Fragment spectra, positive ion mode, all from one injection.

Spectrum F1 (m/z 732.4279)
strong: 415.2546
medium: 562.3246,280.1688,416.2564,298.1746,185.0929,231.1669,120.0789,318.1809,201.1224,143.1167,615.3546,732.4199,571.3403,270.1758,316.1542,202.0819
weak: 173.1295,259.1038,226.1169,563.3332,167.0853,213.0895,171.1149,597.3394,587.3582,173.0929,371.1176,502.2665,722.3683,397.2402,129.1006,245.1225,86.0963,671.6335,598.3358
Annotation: Likely formula C36H57N7O9 ([M+H]+, ion C36H58N7O9+). This scan alone may not settle the call. Confidence 0.84. It comes off at 4.2 min.
Peak assignments: 86.0963 C5H12N+ | 129.1006 C6H13N2O+ | 143.1167 C7H15N2O+ | 167.0853 C13H11+ | 171.1149 C13H15+ | 185.0929 C11H11N3+• | 201.1224 C9H17N2O3+ | 213.0895 C14H13O2+ | 226.1169 C10H16N3O3+ | 245.1225 C9H17N4O4+ | 270.1758 C8H24N5O5+ | 280.1688 C19H22NO+ | 371.1176 C14H19N4O8+ | 562.3246 C33H44N3O5+ | 571.3403 C26H47N6O8+ | 615.3546 C27H49N7O9+• | 732.4199 C36H58N7O9+ precursor

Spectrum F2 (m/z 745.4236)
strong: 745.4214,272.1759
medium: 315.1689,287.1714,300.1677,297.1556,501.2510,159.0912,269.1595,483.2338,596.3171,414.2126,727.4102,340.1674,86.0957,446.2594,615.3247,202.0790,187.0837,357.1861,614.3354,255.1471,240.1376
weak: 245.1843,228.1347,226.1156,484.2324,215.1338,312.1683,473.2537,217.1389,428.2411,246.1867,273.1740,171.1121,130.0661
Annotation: Likely formula C36H56N8O9 ([M+H]+, ion C36H57N8O9+). Likely class: Polypeptides. This scan alone may not settle the call. Confidence 0.90. It comes off at 4.3 min.
Peak assignments: 86.0957 C5H12N+ | 159.0912 C10H11N2+ | 171.1121 C8H15N2O2+ | 187.0837 C9H9N5+• | 217.1389 C7H17N6O2+ | 226.1156 C8H14N6O2+• | 240.1376 C16H18NO+ | 245.1843 C12H25N2O3+ | 255.1471 C16H19N2O+ | 269.1595 C12H21N4O3+ | 272.1759 C18H24O2+• | 287.1714 C13H19N8+ | 297.1556 C14H17N8+ | 312.1683 C18H22N3O2+ | 315.1689 C18H23N2O3+ | 340.1674 C24H22NO+ | 357.1861 C14H25N6O5+ | 428.2411 C25H34NO5+ | 614.3354 C26H46N8O9+• | 727.4102 C36H55N8O8+ (H2O lost) | 745.4214 C36H57N8O9+ precursor

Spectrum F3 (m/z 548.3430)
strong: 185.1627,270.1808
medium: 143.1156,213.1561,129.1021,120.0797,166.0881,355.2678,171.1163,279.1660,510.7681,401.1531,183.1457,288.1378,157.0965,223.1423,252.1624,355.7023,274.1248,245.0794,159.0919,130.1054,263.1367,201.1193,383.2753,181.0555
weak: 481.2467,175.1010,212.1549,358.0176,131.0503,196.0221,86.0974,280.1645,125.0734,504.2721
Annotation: Tentative composition C28H46N5O6+. Confidence 0.53. It comes off at 4.3 min.
Chance of each structure for C28H45N5O6 [M+H]+: CCC(C)C(NC(N)=O)C(=O)NC(C(=O)NC(C(=O)NC(Cc1ccccc1)C(=O)O)C(C)CC)C(C)CC (in silico) 5% | CCC(C)C(NC(C)=O)C(=O)NC(C(=O)NC(Cc1ccccc1)C(=O)NC(CCCCN)C(=O)O)C(C)C 5% | not listed 90%
Peak assignments: 120.0797 C8H10N+ | 129.1021 C6H13N2O+ | 157.0965 C7H13N2O2+ | 171.1163 C13H15+ | 185.1627 C10H21N2O+ | 196.0221 C8H6NO5+ | 223.1423 C12H19N2O2+ | 245.0794 C14H13O4+ | 263.1367 C14H19N2O3+ | 274.1248 C10H18N4O5+• | 280.1645 C14H22N3O3+ | 355.2678 C18H35N4O3+

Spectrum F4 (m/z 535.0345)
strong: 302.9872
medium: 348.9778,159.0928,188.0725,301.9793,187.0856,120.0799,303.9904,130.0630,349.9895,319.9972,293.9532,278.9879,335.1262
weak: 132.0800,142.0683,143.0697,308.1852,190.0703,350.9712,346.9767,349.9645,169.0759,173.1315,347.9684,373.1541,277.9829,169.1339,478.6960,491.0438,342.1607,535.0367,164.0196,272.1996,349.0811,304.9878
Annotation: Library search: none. No confident formula. Small ions: 173.1315 C13H17+, 143.0697 C7H11O3+, 132.0800 C9H10N+, 120.0799 C8H10N+. It comes off at 4.4 min.

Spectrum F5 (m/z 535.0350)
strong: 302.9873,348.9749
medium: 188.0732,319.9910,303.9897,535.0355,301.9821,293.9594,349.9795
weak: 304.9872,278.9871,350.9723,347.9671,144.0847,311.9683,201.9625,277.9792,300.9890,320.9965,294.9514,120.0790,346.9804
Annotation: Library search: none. Candidate ion formulas, none certain: C14H21N2O16P2+ (score 0.20, explains 91%). It comes off at 4.5 min.

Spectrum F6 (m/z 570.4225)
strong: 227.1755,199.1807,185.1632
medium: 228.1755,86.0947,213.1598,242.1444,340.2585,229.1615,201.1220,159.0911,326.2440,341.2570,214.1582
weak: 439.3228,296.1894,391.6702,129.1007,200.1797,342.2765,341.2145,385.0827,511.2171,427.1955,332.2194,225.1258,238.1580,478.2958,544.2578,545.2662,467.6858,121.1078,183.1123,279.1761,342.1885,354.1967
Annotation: Tentative composition C29H56N5O6+. This scan alone may not settle the call. It comes off at 4.5 min.

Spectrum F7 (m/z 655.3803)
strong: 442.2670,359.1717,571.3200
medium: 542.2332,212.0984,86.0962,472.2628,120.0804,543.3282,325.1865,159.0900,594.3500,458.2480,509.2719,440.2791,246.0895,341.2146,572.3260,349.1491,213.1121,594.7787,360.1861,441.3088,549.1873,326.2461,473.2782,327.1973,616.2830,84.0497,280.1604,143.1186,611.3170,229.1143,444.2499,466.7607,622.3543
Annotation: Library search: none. No confident formula. Small ions: 159.0900 C10H11N2+, 120.0804 C8H10N+, 86.0962 C5H12N+. It comes off at 4.8 min.

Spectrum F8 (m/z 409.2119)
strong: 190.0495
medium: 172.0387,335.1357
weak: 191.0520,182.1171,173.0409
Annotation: Tentative composition C24H29N2O4+. This scan alone may not settle the call. Confidence 0.76. It comes off at 5.6 min.
Peak assignments: 172.0387 C10H6NO2+ | 182.1171 C10H16NO2+ | 190.0495 C10H8NO3+ | 335.1357 C20H19N2O3+ (C4H10O lost)

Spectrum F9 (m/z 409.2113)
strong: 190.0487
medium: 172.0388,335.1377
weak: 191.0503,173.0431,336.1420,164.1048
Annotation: Tentative composition C24H29N2O4+. This scan alone may not settle the call. Confidence 0.77. It comes off at 5.6 min.
Peak assignments: 172.0388 C10H6NO2+ | 190.0487 C10H8NO3+ | 335.1377 C20H19N2O3+ (C4H10O lost)

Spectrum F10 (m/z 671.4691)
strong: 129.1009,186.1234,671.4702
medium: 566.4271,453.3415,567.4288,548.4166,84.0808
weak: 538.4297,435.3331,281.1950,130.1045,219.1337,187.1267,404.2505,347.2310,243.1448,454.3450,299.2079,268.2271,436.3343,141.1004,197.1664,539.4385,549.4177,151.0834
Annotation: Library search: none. No confident formula. Small ions: 84.0808 C5H10N+. It comes off at 5.9 min.

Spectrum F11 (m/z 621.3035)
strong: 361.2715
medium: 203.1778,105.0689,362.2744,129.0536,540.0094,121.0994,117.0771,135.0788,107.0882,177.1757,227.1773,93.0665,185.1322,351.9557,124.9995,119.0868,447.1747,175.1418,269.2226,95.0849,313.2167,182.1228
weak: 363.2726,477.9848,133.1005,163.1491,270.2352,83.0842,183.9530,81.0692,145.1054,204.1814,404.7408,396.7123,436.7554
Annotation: A weak lead: LPI 20:4, C29H49O12P, [M+H]+. Confidence 0.58. It comes off at 6.3 min.
Peak assignments: 81.0692 C6H9+ | 83.0842 C6H11+ | 95.0849 C7H11+ | 105.0689 C8H9+ | 124.9995 C2H6O4P+ | 129.0536 C6H9O3+ | 133.1005 C10H13+ | 135.0788 C9H11O+ | 185.1322 C14H17+ | 203.1778 C15H23+ | 227.1773 C17H23+ | 361.2715 C23H37O3+ | 363.2726 C19H39O6+ | 447.1747 C20H32O9P+

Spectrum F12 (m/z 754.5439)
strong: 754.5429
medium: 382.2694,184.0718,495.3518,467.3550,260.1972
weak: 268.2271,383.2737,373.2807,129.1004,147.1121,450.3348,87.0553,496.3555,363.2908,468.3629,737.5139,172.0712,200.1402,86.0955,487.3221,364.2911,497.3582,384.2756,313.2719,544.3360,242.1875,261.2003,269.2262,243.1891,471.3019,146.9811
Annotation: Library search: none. No confident formula. Small ions: 147.1121 C6H15N2O2+, 87.0553 C3H7N2O+, 86.0955 C5H12N+. It comes off at 6.6 min.

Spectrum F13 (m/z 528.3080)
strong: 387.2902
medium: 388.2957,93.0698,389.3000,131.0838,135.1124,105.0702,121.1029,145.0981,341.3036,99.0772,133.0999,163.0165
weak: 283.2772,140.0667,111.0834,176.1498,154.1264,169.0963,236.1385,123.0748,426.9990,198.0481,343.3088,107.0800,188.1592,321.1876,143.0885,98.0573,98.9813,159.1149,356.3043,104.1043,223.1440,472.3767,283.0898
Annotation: Tentative composition C27H47NO7P+. It comes off at 6.6 min.

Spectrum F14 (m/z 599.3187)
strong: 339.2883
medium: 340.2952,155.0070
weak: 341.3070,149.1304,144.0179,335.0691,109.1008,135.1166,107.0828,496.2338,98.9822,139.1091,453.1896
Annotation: A weak lead: LPI 18:1, C27H51O12P, [M+H]+. This scan alone may not settle the call. Confidence 0.69. It comes off at 6.7 min.
Peak assignments: 339.2883 C21H39O3+

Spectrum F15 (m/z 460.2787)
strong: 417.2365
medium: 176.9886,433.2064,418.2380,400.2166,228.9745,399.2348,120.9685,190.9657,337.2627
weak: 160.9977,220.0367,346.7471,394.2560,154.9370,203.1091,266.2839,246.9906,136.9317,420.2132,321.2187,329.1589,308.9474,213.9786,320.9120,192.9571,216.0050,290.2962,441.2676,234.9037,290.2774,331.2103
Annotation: A weak lead: LPE O-16:1, C21H44NO6P, [M+Na]+. It comes off at 6.9 min.

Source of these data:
Species: Homo sapiens
MS platform: maXis
Method: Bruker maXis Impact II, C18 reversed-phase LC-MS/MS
Material: sputum
Extract: ethyl acetate and methanol
Clinical group: cystic fibrosis
Title: Longitudinal CF Sputum Samples
